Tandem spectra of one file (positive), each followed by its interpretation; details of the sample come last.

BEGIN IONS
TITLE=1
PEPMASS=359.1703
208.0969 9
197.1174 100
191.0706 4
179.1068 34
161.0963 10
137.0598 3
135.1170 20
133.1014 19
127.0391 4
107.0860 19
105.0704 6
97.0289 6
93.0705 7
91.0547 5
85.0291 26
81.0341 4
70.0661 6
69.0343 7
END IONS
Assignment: Tentatively CC1(C)CC(OC2OC(CO)C(O)C(O)C2O)CC2(C)OC(=O)C=C12 or a related isomer (C17H26O8, [M+H]+). Likely class: Organooxygen compounds. Confidence 0.60. Collision energy 27.5.
Structure candidates for C17H26O8 [M+H]+, most likely first: 0.60 CC1(C)CC(OC2OC(CO)C(O)C(O)C2O)CC2(C)OC(=O)C=C12 | 0.40 not listed

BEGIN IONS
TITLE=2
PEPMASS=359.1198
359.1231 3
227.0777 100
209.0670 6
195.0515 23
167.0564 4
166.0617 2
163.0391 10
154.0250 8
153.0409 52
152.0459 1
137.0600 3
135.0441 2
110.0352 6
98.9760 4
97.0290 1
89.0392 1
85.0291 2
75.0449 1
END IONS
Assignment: Ion C13H19N4O8+, likely [M+H]+ of C13H18N4O8; structure open. Confidence 0.79. Collision energy 27.5.
Structure candidates for C13H18N4O8 [M+H]+, most likely first: 0.43 aspacytarabine, NC(CC(=O)Nc1ccn(C2OC(CO)C(O)C2O)c(=O)n1)C(=O)O | 0.16 Nc1c(C(=O)NC(=O)CCC(=O)O)ncn1C1OC(CO)C(O)C1O | 0.04 COc1nc2c(c(=O)n(C)c(=O)n2C)n1OC1OC(CO)C(O)C1O | 0.37 not listed

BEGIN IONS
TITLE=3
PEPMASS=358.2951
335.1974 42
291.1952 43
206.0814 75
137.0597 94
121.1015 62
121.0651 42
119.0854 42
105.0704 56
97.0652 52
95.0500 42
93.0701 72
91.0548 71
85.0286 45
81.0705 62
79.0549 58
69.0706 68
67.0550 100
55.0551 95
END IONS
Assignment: Best ion formula, uncertain: C20H40NO4+. Confidence 0.83. Collision energy 27.5.

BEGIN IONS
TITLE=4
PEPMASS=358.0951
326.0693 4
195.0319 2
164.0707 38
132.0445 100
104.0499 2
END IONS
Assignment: [M+H]+ of C18H16ClN3O3, probably COC(=O)Nc1ccccc1COc1ccn(-c2ccc(Cl)cc2)n1. Confidence 0.74. Collision energy 27.5.
Structure candidates for C18H16ClN3O3 [M+H]+, most likely first: 0.74 COC(=O)Nc1ccccc1COc1ccn(-c2ccc(Cl)cc2)n1 | 0.26 not listed

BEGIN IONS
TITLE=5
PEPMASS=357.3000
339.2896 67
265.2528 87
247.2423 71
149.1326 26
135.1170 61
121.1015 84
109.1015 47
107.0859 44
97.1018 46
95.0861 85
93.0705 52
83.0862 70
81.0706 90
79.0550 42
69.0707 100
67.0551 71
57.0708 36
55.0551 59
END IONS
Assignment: Tentatively the lipid MG 18:1 (C21H40O4, [M+H]+). Confidence 0.51. Collision energy 27.5.

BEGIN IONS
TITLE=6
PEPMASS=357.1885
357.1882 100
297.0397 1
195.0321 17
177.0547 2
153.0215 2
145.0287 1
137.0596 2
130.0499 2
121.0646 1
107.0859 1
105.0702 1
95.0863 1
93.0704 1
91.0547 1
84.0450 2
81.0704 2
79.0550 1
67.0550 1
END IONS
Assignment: By mass alone: 130.0499 C5H8NO3+, 121.0646 C8H9O+, 107.0859 C8H11+, 105.0702 C8H9+, 93.0704 C7H9+, 91.0547 C7H7+, 84.0450 C4H6NO+, 81.0704 C6H9+. Collision energy 27.5.

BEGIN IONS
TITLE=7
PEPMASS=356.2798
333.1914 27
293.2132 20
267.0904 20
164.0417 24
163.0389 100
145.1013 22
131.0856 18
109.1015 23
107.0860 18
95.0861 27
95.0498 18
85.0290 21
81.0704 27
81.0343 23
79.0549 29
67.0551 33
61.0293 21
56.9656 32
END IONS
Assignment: Ion C20H38NO4+, likely [M+NH4]+ of C20H34O4; structure open. Confidence 0.85. Collision energy 27.5.
Structure candidates for C20H34O4 [M+NH4]+, most likely first: 0.16 aphidicolin, CC1(CO)C(O)CCC2(C)C1CCC1CC3CC12CCC3(O)CO | 0.84 not listed

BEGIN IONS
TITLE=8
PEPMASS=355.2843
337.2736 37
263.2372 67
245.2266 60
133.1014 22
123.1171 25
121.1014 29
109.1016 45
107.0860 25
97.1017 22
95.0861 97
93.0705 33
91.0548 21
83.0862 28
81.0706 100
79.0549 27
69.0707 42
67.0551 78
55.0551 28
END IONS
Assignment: Ion C21H39O4+, likely [M+H]+ of C21H38O4; structure open. Confidence 0.97. Collision energy 27.5.

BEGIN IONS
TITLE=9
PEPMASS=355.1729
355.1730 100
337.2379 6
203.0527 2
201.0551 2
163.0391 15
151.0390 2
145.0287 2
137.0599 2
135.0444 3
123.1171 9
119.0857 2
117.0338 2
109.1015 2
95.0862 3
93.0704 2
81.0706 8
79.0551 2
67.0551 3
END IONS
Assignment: Best ion formula, uncertain: C16H28NaO7+. Confidence 0.59. Collision energy 27.5.

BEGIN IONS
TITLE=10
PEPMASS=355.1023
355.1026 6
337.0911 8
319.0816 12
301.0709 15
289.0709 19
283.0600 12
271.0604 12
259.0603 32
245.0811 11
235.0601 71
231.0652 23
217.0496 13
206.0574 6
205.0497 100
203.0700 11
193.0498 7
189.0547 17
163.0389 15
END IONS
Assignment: Tentatively Biflorin, Cc1cc(=O)c2c(O)c(C3OC(CO)C(O)C(O)C3O)c(O)cc2o1 (C16H18O9, [M+H]+). Likely class: Organooxygen compounds. Confidence 0.59. Collision energy 27.5.
Structure candidates for C16H18O9 [M+H]+, most likely first: 0.59 Biflorin, Cc1cc(=O)c2c(O)c(C3OC(CO)C(O)C(O)C3O)c(O)cc2o1 | 0.05 Isobiflorin, Cc1cc(=O)c2c(O)cc(O)c(C3OC(CO)C(O)C(O)C3O)c2o1 | 0.36 not listed

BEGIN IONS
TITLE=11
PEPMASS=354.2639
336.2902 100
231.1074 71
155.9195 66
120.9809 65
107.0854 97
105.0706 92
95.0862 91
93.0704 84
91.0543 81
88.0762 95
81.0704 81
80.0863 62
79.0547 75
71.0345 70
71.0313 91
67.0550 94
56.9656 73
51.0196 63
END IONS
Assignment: Ion formula C20H36NO4+; adduct and structure open. Confidence 0.99. Collision energy 27.5.

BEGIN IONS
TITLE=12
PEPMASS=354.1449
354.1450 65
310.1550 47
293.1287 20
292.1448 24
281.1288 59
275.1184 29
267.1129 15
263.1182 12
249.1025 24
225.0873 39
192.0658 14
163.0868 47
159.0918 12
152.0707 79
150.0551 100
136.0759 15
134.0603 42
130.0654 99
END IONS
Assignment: Ion C19H20N3O4+, likely [M+H]+ of C19H19N3O4; structure open. Confidence 0.87. Collision energy 27.5.
Structure candidates for C19H19N3O4 [M+H]+, most likely first: 0.46 Cc1ncc(CO)c(C2NC(C(=O)O)Cc3c2[nH]c2ccccc32)c1O | 0.09 Cc1ncc(CO)c(C=NC(Cc2c[nH]c3ccccc23)C(=O)O)c1O | 0.03 O=C(O)C1=CC(=CC=NC(Cc2c[nH]c3ccccc23)C(=O)O)CCN1 | 0.42 not listed

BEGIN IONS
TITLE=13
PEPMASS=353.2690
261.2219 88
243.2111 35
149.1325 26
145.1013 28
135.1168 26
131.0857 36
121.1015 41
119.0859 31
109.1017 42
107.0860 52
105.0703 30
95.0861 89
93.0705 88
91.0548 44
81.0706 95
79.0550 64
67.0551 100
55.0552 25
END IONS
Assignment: Tentatively the lipid MG 18:3 (C21H36O4, [M+H]+). Confidence 0.57. Collision energy 27.5.

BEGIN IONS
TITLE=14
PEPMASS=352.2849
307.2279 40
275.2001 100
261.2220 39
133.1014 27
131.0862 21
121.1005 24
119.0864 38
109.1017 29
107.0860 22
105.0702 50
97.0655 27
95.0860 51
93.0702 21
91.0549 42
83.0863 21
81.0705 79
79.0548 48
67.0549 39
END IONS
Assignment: Ion formula C21H38NO3+; adduct and structure open. Confidence 1.00. Collision energy 27.5.

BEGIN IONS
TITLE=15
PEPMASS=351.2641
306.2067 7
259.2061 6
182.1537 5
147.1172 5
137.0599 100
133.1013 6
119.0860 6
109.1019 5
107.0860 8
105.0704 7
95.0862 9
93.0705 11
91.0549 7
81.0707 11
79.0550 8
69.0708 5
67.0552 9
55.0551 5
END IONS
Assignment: Best ion formula, uncertain: C20H35N2O3+. Confidence 0.63. Collision energy 27.5.
Structure candidates for C20H31NO3 [M+NH4]+, most likely first: 0.14 N-[(4-hydroxy-3-methoxyphenyl)methyl]dodec-9-enamide, CCC=CCCCCCCCC(=O)NCc1ccc(O)c(OC)c1 | 0.10 N-[(4-ethoxy-3-methoxyphenyl)methyl]-8-methylnon-6-enamide, CCOc1ccc(CNC(=O)CCCCC=CC(C)C)cc1OC | 0.76 not listed

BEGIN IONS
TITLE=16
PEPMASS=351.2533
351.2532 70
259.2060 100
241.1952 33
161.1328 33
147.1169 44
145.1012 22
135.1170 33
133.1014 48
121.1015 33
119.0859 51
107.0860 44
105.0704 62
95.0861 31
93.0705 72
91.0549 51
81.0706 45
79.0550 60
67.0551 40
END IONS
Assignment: Ion C21H35O4+, likely [M+H]+ of C21H34O4; structure open. Confidence 0.93. Collision energy 27.5.

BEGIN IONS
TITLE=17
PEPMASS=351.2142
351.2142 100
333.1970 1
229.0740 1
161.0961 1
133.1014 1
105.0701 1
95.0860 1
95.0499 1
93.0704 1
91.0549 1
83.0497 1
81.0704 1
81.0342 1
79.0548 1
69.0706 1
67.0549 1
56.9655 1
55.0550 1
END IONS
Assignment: Best ion formula, uncertain: C18H32NaO5+. This spectrum alone may not be enough to confirm it. Confidence 0.53. Collision energy 27.5.

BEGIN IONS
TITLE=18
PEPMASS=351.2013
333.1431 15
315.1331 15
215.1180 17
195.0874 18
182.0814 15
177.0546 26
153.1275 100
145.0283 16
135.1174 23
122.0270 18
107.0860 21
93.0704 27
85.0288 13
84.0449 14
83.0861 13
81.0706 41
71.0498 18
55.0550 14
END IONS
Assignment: By mass alone: 153.1275 C10H17O+, 135.1174 C10H15+, 107.0860 C8H11+, 93.0704 C7H9+, 85.0288 C4H5O2+, 84.0449 C4H6NO+, 81.0706 C6H9+, 71.0498 C4H7O+. Collision energy 27.5.

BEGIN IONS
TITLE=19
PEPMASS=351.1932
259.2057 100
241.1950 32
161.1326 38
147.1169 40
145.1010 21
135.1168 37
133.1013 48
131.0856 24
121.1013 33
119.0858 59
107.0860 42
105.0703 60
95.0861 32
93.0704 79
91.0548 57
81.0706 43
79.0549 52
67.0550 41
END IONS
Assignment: Formula candidates: C21H28NaO3+ (86% of fragment height). By mass alone: 147.1169 C11H15+, 133.1013 C10H13+, 119.0858 C9H11+, 107.0860 C8H11+, 105.0703 C8H9+, 93.0704 C7H9+, 91.0548 C7H7+, 81.0706 C6H9+. Possible markers: 91.0548 (benzyl or tropylium). Collision energy 27.5.

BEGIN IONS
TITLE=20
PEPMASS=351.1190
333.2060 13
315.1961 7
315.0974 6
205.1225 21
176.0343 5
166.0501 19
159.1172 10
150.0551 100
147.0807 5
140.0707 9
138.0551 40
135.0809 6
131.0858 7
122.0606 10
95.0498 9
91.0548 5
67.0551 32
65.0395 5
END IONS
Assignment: Best ion formula, uncertain: C16H19N2O7+. Confidence 0.68. Collision energy 27.5.

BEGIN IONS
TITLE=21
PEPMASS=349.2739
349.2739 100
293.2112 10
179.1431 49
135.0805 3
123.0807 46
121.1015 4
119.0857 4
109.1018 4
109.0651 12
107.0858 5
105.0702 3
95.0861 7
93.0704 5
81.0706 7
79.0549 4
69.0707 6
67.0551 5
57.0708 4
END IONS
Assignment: Tentatively 12,15-Epoxy-13,14-dimethyleicosa-10,12,14-trienoic acid, CCCCCc1oc(C=CCCCCCCCCC(=O)O)c(C)c1C or a related isomer (C22H36O3, [M+H]+). Likely class: Fatty Acyls. Confidence 0.54. Collision energy 27.5.
Structure candidates for C22H36O3 [M+H]+, most likely first: 0.54 12,15-Epoxy-13,14-dimethyleicosa-10,12,14-trienoic acid, CCCCCc1oc(C=CCCCCCCCCC(=O)O)c(C)c1C | 0.46 not listed

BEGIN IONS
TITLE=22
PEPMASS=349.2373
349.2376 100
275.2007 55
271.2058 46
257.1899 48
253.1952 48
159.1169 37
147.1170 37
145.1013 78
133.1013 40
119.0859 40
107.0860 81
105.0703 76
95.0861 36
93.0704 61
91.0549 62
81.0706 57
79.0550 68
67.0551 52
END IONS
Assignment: Tentatively the lipid MG 18:4;O (C21H34O5, [M+H-H2O]+). Confidence 0.56. Collision energy 27.5.

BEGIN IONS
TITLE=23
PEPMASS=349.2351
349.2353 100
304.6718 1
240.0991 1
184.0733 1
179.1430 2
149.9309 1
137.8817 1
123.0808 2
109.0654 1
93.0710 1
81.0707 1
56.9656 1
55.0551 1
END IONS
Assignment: By mass alone: 123.0808 C8H11O+, 109.0654 C7H9O+. Collision energy 27.5.

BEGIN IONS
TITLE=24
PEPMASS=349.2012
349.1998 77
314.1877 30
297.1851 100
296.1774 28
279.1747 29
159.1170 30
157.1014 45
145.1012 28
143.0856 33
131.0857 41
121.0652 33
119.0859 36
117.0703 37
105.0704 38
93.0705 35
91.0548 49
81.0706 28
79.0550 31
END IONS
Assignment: Ion C20H29O5+, likely [M+H]+ of C20H28O5; structure open. Confidence 0.72. Collision energy 27.5.

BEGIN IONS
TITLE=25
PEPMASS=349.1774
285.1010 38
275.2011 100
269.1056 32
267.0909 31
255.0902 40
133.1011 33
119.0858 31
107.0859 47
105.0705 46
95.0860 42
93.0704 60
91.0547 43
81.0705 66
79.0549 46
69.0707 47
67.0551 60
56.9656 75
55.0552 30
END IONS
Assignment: By mass alone: 133.1011 C10H13+, 107.0859 C8H11+, 105.0705 C8H9+, 95.0860 C7H11+, 93.0704 C7H9+, 91.0547 C7H7+, 81.0705 C6H9+, 79.0549 C6H7+. Possible markers: 91.0547 (benzyl or tropylium). Collision energy 27.5.

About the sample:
Source given for the study: Coffea arabica
Instrument: Q Exactive
Project: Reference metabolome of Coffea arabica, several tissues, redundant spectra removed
